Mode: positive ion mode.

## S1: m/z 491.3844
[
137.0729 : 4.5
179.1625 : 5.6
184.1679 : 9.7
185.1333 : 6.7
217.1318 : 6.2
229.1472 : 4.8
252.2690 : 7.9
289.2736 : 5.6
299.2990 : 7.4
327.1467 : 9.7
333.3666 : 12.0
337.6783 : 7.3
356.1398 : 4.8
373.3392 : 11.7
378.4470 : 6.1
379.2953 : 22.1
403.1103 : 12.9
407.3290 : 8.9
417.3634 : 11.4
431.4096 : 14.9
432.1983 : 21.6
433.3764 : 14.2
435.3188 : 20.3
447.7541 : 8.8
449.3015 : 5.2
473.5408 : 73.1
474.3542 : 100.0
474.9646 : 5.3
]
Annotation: Best ion formula, uncertain: C29H51N2O4+. tR 84.1 min.

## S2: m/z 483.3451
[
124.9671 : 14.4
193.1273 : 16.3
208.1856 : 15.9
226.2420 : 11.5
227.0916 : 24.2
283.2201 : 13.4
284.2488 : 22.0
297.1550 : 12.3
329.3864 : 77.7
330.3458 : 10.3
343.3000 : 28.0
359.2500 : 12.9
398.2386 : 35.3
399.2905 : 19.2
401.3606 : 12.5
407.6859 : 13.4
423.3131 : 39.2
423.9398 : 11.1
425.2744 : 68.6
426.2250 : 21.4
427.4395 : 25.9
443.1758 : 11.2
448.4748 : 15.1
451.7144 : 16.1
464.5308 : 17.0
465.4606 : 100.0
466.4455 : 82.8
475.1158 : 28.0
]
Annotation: Best ion formula, uncertain: C29H48NaO4+. This ion alone may not settle the call. tR 84.3 min.

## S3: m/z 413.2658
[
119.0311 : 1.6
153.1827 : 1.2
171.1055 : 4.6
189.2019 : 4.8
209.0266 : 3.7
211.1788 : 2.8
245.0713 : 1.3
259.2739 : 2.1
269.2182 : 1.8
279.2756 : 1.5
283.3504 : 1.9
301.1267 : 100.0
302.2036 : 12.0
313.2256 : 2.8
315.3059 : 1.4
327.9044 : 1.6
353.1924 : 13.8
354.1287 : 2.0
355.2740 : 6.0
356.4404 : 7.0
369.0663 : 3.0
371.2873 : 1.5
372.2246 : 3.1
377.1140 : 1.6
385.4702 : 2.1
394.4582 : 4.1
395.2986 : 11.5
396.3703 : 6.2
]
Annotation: The ion is C24H38NaO4+. This ion alone may not settle the call. Much of the strong signal is not assigned to this ion. tR 84.5 min.

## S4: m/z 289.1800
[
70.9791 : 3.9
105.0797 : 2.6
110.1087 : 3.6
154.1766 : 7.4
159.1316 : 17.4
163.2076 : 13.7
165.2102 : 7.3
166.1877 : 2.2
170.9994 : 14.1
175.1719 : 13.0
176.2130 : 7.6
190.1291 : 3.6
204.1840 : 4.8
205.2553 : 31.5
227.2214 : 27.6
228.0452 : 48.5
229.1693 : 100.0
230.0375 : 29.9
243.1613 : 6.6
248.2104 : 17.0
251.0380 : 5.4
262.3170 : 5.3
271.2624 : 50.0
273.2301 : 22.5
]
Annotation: Best ion formula, uncertain: C18H25O3+. A better scan would help confirm this. Much of the strong signal is not assigned to this ion. tR 84.5 min.

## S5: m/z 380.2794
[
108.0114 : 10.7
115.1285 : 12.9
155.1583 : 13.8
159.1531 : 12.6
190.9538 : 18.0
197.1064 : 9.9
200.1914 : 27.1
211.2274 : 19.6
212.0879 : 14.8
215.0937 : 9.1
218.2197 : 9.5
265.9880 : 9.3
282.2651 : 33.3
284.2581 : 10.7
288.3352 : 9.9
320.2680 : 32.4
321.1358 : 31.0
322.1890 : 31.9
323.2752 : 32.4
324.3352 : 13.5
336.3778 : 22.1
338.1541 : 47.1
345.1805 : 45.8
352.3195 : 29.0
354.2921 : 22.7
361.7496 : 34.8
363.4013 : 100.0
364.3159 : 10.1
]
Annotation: Best ion formula, uncertain: C22H38NO4+. Much of the strong signal is not assigned to this ion. tR 84.5 min.

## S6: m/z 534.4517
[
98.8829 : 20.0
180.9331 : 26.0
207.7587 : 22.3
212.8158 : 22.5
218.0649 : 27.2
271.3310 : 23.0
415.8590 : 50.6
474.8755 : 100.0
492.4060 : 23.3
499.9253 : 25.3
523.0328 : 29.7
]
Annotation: Best ion formula, uncertain: C33H60NO4+. tR 84.8 min.

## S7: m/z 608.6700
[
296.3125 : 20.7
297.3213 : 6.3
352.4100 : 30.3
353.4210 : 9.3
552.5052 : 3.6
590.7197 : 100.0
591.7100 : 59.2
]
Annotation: Reads as inorganic or metal-containing ion. Estimated probability 0.80. tR 85.4 min.

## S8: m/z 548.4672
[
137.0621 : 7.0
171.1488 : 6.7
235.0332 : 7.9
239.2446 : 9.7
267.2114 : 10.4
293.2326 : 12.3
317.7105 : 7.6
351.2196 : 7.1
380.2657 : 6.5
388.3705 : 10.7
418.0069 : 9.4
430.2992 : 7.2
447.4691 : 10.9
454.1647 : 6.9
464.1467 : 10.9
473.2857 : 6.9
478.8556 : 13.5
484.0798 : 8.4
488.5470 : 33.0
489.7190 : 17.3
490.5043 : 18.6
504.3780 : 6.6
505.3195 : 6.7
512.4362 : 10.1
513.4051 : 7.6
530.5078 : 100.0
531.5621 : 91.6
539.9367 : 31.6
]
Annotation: Best ion formula, uncertain: C34H62NO4+. A better scan would help confirm this. Much of the strong signal is not assigned to this ion. tR 85.5 min.

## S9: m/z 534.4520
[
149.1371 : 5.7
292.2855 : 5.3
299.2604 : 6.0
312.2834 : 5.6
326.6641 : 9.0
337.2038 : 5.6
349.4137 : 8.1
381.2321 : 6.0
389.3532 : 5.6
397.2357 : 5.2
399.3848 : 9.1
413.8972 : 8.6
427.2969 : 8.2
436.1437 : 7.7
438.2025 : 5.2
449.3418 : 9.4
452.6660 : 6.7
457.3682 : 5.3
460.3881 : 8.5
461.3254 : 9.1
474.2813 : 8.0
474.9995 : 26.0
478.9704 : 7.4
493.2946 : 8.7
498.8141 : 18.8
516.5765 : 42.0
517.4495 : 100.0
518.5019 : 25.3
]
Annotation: Best ion formula, uncertain: C33H60NO4+. tR 85.8 min.

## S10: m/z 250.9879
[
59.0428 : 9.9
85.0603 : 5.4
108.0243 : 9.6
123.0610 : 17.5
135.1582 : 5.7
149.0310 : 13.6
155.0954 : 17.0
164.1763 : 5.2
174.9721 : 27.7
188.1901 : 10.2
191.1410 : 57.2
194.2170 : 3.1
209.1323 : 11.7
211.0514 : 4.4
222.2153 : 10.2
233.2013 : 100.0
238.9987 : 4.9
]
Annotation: Reads as inorganic or metal-containing ion. A better scan would help confirm this. Estimated probability 0.78. tR 85.9 min.

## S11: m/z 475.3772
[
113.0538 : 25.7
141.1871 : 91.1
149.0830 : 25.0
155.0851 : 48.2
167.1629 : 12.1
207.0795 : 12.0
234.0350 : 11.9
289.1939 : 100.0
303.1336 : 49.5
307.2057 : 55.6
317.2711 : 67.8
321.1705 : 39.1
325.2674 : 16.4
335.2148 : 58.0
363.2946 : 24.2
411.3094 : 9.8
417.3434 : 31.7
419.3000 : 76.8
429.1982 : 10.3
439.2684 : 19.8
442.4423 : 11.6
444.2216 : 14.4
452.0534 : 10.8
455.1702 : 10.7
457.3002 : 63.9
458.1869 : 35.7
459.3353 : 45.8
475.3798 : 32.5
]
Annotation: Best ion formula, uncertain: C30H51O4+. A better scan would help confirm this. Much of the strong signal is not assigned to this ion. tR 86.0 min.

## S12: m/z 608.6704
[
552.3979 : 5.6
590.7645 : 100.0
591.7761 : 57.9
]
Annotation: Reads as inorganic or metal-containing ion. Estimated probability 0.80. tR 86.4 min.

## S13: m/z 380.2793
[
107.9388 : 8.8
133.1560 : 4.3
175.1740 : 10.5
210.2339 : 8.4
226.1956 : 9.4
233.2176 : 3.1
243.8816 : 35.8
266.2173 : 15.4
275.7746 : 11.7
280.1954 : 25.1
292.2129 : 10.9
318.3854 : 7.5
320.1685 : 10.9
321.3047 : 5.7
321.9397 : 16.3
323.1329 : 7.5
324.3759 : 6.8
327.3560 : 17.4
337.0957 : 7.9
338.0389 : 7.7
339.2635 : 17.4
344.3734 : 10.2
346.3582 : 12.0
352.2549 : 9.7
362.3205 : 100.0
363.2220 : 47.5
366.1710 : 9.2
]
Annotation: Best ion formula, uncertain: C22H38NO4+. Much of the strong signal is not assigned to this ion. tR 86.7 min.

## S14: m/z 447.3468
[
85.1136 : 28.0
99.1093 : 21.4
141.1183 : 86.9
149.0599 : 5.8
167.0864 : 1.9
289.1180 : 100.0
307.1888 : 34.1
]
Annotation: Likely formula C28H46O4 ([M+H]+, ion C28H47O4+). Much of the strong signal is not assigned to this ion. tR 86.8 min.

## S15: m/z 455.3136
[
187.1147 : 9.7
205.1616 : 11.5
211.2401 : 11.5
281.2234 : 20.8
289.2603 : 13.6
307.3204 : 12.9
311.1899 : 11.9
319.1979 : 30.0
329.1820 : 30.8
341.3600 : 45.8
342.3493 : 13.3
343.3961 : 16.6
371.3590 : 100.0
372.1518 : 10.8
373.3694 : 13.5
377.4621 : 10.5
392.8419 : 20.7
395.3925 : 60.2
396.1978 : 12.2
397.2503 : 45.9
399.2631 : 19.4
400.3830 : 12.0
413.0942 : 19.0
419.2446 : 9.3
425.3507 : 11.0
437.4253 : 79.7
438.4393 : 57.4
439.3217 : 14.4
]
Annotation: Best ion formula, uncertain: C27H44NaO4+. This ion alone may not settle the call. Much of the strong signal is not assigned to this ion. tR 87.0 min.

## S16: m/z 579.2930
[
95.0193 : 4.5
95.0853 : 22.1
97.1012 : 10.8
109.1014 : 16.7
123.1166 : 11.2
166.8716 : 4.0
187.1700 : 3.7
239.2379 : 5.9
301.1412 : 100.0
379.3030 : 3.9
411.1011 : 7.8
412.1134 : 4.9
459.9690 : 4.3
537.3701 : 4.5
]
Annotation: Best ion formula, uncertain: C32H44NaO8+. Estimated probability 0.59. tR 88.4 min.
Peaks: 301.1412 C16H22NaO4+; 239.2379 C16H31O+; 123.1166 C9H15+; 109.1014 C8H13+; 97.1012 C7H13+; 95.0853 C7H11+

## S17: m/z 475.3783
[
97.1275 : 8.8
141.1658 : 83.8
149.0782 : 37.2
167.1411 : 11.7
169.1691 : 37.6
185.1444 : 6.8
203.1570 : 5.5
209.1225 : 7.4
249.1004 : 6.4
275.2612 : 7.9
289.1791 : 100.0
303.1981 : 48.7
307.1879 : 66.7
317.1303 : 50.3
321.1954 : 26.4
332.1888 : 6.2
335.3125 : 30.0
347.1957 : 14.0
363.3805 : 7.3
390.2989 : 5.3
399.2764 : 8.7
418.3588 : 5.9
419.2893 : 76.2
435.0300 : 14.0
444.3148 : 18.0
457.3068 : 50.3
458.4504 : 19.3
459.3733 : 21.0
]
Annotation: Best ion formula, uncertain: C30H51O4+. Much of the strong signal is not assigned to this ion. tR 88.5 min.

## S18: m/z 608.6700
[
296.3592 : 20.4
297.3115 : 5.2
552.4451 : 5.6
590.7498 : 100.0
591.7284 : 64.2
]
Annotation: Best ion formula, uncertain: C41H86NO+. tR 88.5 min.

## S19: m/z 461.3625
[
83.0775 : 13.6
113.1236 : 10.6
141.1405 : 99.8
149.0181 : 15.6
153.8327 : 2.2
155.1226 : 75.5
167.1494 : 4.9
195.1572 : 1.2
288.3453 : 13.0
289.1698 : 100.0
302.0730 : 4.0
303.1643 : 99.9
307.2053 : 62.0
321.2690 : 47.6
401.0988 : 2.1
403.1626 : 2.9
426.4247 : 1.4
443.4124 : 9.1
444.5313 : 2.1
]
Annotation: Best ion formula, uncertain: C29H49O4+. This ion alone may not settle the call. Much of the strong signal is not assigned to this ion. tR 88.6 min.

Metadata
Organism: Homo sapiens
Acquired on: LTQ Orbitrap Velos
Study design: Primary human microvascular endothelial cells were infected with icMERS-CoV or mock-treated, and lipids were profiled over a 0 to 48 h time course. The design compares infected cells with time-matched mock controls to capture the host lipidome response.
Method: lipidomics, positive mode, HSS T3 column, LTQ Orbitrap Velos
Time: 0 h
Treatment: mock infection
Material: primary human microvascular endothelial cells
Extract: MPLEx chloroform phase (lipids)
Study: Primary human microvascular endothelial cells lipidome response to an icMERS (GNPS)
Keywords: omics, lipidomics, MERS-CoV
Accession: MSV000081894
